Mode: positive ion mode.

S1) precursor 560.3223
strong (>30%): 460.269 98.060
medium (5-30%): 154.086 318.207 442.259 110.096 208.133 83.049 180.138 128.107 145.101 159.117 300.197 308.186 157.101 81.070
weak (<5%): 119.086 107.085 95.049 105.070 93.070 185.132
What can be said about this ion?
Tentative composition C31H46NO8+. (p = 0.87). Retention time: 9.5 min.
Fragment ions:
m/z 81.070 C6H9+
m/z 83.049 C5H7O+
m/z 93.070 C7H9+
m/z 95.049 C6H7O+
m/z 98.060 C5H8NO+
m/z 105.070 C8H9+
m/z 107.085 C8H11+
m/z 110.096 C7H12N+
m/z 119.086 C9H11+
m/z 128.107 C7H14NO+
m/z 145.101 C11H13+
m/z 154.086 C8H12NO2+
m/z 157.101 C12H13+
m/z 159.117 C12H15+
m/z 180.138 C11H18NO+
m/z 185.132 C14H17+
m/z 208.133 C12H18NO2+
m/z 300.197 C19H26NO2+
m/z 308.186 C17H26NO4+
m/z 318.207 C19H28NO3+
m/z 442.259 C26H36NO5+ loss of C5H10O3
m/z 460.269 C26H38NO6+ loss of C5H8O2

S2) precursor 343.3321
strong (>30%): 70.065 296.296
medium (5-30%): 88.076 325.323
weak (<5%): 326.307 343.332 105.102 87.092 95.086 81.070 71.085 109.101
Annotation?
Likely formula C20H42N2O2 ([M+H]+, ion C20H43N2O2+). (p = 0.88). Retention time: 9.4 min.
Fragment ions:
m/z 70.065 C4H8N+
m/z 88.076 C4H10NO+
m/z 325.323 C20H41N2O+ loss of H2O
m/z 343.332 C20H43N2O2+ precursor

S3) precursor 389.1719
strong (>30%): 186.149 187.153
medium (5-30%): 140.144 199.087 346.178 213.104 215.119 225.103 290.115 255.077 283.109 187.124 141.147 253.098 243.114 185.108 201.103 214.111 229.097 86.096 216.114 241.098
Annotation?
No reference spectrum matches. No formula scored well. Losses from the precursor: C6H10O4 to 243.114. Small ions: 140.144 C9H18N+, 86.096 C5H12N+. Retention time: 9.4 min.

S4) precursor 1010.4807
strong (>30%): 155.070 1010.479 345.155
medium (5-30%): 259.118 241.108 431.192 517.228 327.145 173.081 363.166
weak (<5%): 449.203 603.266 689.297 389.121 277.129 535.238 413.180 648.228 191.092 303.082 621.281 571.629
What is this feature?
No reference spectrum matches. No formula scored well. Small ions: 173.081 C8H13O4+, 155.070 C8H11O3+. Retention time: 9.5 min.

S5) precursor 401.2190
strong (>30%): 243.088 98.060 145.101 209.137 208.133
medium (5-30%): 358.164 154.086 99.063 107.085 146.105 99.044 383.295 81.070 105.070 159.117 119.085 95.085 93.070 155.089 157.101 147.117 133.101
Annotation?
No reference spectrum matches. Ranked ion formulas (unconfirmed): C21H29N4O4+ (score 0.49, explains 88%). Small ions: 159.117 C12H15+, 157.101 C12H13+, 154.086 C8H12NO2+, 147.117 C11H15+, 145.101 C11H13+, 133.101 C10H13+, 119.085 C9H11+, 107.085 C8H11+, 105.070 C8H9+, 99.044 C5H7O2+, 98.060 C5H8NO+, 95.085 C7H11+, 93.070 C7H9+, 81.070 C6H9+. Retention time: 9.4 min.

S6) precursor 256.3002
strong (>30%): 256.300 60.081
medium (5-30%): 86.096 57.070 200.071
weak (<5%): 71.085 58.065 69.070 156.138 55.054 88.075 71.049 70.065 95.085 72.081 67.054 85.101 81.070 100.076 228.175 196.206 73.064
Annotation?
[M]+ of C17H38N; probably Trimethyltetradecylammonium, CCCCCCCCCCCCCC[N+](C)(C)C or a near isomer. Class: Organonitrogen compounds. (p = 0.90). Retention time: 9.4 min.
Structure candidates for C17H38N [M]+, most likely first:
Trimethyltetradecylammonium, CCCCCCCCCCCCCC[N+](C)(C)C: 0.90
none of these: 0.10
Fragment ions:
m/z 57.070 C4H9+ loss of C13H29N
m/z 58.065 C3H8N+ loss of C14H30
m/z 60.081 C3H10N+ loss of C14H28
m/z 69.070 C5H9+ loss of C12H29N
m/z 71.085 C5H11+ loss of C12H27N
m/z 86.096 C5H12N+ loss of C12H26
m/z 256.300 C17H38N+ precursor

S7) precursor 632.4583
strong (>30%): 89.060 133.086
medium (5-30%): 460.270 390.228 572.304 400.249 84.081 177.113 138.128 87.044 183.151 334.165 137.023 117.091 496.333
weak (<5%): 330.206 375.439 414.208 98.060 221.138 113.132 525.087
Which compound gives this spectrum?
Tentative composition C30H66NO12+. Class: Organooxygen compounds. (p = 0.59). Retention time: 9.4 min.
Fragment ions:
m/z 87.044 C4H7O2+
m/z 89.060 C4H9O2+
m/z 117.091 C6H13O2+
m/z 133.086 C6H13O3+
m/z 137.023 C7H5O3+
m/z 177.113 C8H17O4+
m/z 221.138 C10H21O5+
m/z 330.206 C20H28NO3+

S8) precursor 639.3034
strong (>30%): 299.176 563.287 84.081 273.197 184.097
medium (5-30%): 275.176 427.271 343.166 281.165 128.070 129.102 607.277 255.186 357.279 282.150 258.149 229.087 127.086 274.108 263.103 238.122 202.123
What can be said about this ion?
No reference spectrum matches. No formula scored well. Losses from the precursor: CH4O to 607.277. Small ions: 129.102 C6H13N2O+, 128.070 C6H10NO2+, 84.081 C5H10N+. Retention time: 9.4 min.

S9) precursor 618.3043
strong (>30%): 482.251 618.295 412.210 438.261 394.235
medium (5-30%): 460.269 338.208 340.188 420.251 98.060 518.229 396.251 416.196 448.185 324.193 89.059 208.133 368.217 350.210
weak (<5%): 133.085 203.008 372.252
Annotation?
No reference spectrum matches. Ranked ion formulas (unconfirmed): C34H45NNaO8+ (score 0.12, explains 95%). Small ions: 98.060 C5H8NO+, 89.059 C4H9O2+. Retention time: 9.5 min.

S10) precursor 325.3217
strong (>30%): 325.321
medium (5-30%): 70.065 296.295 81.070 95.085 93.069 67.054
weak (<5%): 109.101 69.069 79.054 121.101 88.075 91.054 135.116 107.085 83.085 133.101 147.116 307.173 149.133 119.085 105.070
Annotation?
Tentative composition C20H41N2O+. (p = 0.88). Retention time: 9.4 min.
Fragment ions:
m/z 67.054 C5H7+
m/z 69.069 C5H9+
m/z 70.065 C4H8N+
m/z 79.054 C6H7+
m/z 81.070 C6H9+
m/z 83.085 C6H11+
m/z 88.075 C4H10NO+
m/z 91.054 C7H7+
m/z 93.069 C7H9+
m/z 95.085 C7H11+
m/z 105.070 C8H9+
m/z 107.085 C8H11+
m/z 109.101 C8H13+
m/z 119.085 C9H11+
m/z 121.101 C9H13+
m/z 133.101 C10H13+ loss of C10H28N2O
m/z 135.116 C10H15+ loss of C10H26N2O
m/z 147.116 C11H15+ loss of C9H26N2O
m/z 149.133 C11H17+ loss of C9H24N2O
m/z 296.295 C19H38NO+ loss of CH3N
m/z 325.321 C20H41N2O+ precursor

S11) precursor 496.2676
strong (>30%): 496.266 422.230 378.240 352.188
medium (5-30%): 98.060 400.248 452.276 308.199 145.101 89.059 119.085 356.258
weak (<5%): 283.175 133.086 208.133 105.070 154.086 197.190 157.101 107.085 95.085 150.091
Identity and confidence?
Tentative composition C27H39NNaO6+. (p = 0.81). Retention time: 9.4 min.
Fragment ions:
m/z 98.060 C5H8NO+
m/z 119.085 C9H11+
m/z 145.101 C11H13+
m/z 208.133 C12H18NO2+
m/z 308.199 C19H27NNaO+ loss of C8H12O5
m/z 352.188 C20H27NNaO3+ loss of C7H12O3
m/z 356.258 C23H34NO2+ loss of C4H5NaO4
m/z 378.240 C23H33NNaO2+ loss of C4H6O4
m/z 400.248 C24H34NO4+ loss of C3H5NaO2
m/z 422.230 C24H33NNaO4+ loss of C3H6O2
m/z 452.276 C26H39NNaO4+ loss of CO2
m/z 496.266 C27H39NNaO6+ precursor

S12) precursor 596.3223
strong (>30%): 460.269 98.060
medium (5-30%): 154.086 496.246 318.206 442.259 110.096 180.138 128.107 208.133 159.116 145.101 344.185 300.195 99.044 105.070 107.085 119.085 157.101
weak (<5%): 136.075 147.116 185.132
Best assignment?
Tentative composition C34H46NO8+. (p = 0.59). Retention time: 9.5 min.
Fragment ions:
m/z 98.060 C5H8NO+
m/z 99.044 C5H7O2+
m/z 105.070 C8H9+
m/z 107.085 C8H11+
m/z 110.096 C7H12N+
m/z 119.085 C9H11+
m/z 128.107 C7H14NO+
m/z 136.075 C8H10NO+
m/z 145.101 C11H13+
m/z 147.116 C11H15+
m/z 154.086 C8H12NO2+
m/z 157.101 C12H13+
m/z 159.116 C12H15+
m/z 180.138 C11H18NO+
m/z 185.132 C14H17+
m/z 208.133 C12H18NO2+
m/z 300.195 C19H26NO2+
m/z 318.206 C19H28NO3+
m/z 344.185 C20H26NO4+
m/z 442.259 C26H36NO5+ loss of C8H10O3
m/z 460.269 C26H38NO6+ loss of C8H8O2
m/z 496.246 C29H36O7+•

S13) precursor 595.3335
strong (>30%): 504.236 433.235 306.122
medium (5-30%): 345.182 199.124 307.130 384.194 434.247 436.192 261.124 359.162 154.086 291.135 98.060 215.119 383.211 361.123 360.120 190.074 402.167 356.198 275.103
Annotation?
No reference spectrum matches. No formula scored well. Small ions: 154.086 C8H12NO2+, 98.060 C5H8NO+. Retention time: 9.4 min.

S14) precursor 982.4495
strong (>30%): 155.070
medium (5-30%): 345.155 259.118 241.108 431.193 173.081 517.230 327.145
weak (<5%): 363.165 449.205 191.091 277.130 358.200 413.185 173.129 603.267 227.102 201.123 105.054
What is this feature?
Likely formula C44H68O23 ([M+NH4]+, ion C44H72NO23+). (p = 0.86). Retention time: 9.5 min.
Structure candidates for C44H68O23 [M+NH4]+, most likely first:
CC(O)CC(=O)OC(C)CC(=O)OC(C)CC(=O)OC(C)CC(=O)OC(C)CC(=O)OC(C)CC(=O)OC(C)CC(=O)OC(C)CC(=O)OC(C)CC(=O)OC(C)CC(=O)OC(C)CC(=O)O (in silico): 0.20
none of these: 0.80
Fragment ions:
m/z 155.070 C8H11O3+
m/z 173.081 C8H13O4+
m/z 241.108 C12H17O5+
m/z 259.118 C12H19O6+
m/z 345.155 C16H25O8+
m/z 431.193 C20H31O10+
m/z 517.230 C24H37O12+

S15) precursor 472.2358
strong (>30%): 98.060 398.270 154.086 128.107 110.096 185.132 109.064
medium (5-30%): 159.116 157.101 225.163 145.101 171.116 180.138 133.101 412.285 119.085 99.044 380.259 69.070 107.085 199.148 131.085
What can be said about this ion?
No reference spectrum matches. No formula scored well. Small ions: 171.116 C13H15+, 159.116 C12H15+, 157.101 C12H13+, 145.101 C11H13+, 133.101 C10H13+, 119.085 C9H11+, 110.096 C7H12N+, 99.044 C5H7O2+, 69.070 C5H9+. Retention time: 9.4 min.

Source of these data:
Species: Burkholderia
Mass spectrometer: Orbitrap ID-X
Preparation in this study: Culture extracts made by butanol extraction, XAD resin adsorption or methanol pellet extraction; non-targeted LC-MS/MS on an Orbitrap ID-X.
Method: Orbitrap ID-X LC-MS/MS
Medium: 2S4G
Extract: butanol
Project: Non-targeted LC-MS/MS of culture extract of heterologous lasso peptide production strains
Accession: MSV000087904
